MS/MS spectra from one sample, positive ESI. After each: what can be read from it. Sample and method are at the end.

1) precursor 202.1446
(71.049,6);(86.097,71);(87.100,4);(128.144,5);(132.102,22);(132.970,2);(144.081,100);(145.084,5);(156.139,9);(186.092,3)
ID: The ion is C10H20NO3+. This scan alone may not settle the call. Much of the strong signal is not assigned to this ion. Retention 3.1 min.

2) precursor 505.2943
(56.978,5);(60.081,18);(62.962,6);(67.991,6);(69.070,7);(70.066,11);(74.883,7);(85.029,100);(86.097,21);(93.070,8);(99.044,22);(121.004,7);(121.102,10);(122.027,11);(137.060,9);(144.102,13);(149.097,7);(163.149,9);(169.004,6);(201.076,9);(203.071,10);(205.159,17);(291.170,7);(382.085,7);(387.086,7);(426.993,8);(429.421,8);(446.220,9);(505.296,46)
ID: Low-mass fragments fit 163.149 C12H19+, 149.097 C10H13O+, 144.102 C7H14NO2+, 137.060 C8H9O2+, 121.102 C9H13+, 99.044 C5H7O2+, 93.070 C7H9+, 86.097 C5H12N+, 85.029 C4H5O2+, 70.066 C4H8N+, 69.070 C5H9+, 60.081 C3H10N+. Often a marker: 86.097 (leucine or isoleucine immonium), 85.029 (the acylcarnitine marker); isomers are possible. Tentative formulas, best first: C24H45N2O7S+ (85% of fragment height). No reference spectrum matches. Retention 3.1 min.

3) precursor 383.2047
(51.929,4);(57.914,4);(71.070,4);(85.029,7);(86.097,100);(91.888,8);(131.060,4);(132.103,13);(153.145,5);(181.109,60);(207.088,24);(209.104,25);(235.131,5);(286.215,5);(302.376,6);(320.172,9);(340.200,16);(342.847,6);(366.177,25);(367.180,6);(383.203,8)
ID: Neutral losses: NH3 to 366.177, HNCO to 340.200. Low-mass fragments fit 132.103 C6H14NO2+, 86.097 C5H12N+, 85.029 C4H5O2+. Often a marker: 86.097 (leucine or isoleucine immonium); isomers are possible. No formula scored well. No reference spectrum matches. Retention 3.1 min.

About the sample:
Sample origin: Homo sapiens
Acquired on: Q Exactive
Preparation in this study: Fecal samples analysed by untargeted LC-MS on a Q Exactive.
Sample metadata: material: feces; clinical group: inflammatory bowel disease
Data set: IBD Stool Samples Metabolomics
Tags: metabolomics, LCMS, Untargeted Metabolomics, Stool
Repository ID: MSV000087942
